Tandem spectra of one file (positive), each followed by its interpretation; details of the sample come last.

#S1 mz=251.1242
115.0540 (283, C9H7+), 128.0609 (497), 129.0688 (999, C10H9+), 131.0844 (601), 141.0687 (593, C11H9+), 142.0762 (321), 144.0552 (432), 157.0633 (491), 158.0721 (411), 159.0797 (850, C11H11O+ (CH9NaO3 lost)), 161.0966 (267, C11H13O+ (CH7NaO3 lost)), 170.0706 (497), 187.0739 (504), 189.0535 (321), 203.0686 (524), 204.0757 (536), 249.1098 (323), 251.1230 (273, C12H20NaO4+ (precursor))
Best ion formula, uncertain: C12H20NaO4+. Another ion of the same compound would help confirm this. (p = 0.61). Eluted at 3.2 min.

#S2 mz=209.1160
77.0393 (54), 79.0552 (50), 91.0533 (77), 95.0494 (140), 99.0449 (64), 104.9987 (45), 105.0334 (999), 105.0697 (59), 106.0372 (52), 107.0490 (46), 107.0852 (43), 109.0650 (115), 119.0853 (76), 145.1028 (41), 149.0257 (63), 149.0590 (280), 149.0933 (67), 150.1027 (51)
Ranked ion formulas (unconfirmed): C12H17O3+ (79% of fragment height). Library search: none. Eluted at 3.7 min.

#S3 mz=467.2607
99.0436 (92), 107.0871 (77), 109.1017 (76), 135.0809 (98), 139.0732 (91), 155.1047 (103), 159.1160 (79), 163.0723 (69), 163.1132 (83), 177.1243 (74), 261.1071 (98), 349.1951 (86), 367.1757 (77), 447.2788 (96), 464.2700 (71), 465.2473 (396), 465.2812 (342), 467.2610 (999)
By mass alone: 109.1017 C8H13+. No formula scored well. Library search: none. Eluted at 5.6 min.

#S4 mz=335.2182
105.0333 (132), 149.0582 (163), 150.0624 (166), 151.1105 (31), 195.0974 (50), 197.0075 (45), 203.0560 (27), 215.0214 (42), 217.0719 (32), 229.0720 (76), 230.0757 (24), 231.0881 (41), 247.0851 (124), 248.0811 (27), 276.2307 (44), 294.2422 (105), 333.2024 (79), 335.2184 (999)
Best ion formula, uncertain: C18H32NaO4+. Another ion of the same compound would help confirm this. Eluted at 5.9 min.

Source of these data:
Source: Homo sapiens
MS platform: maXis
Study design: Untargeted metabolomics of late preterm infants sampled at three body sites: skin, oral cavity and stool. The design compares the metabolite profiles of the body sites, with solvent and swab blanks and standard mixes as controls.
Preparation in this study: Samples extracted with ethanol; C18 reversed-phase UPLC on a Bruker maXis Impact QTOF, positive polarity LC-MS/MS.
Material: oral cavity swab
Method: C18 RP-UPLC maXis Impact positive mode
Clinical group: healthy late preterm infant
MassIVE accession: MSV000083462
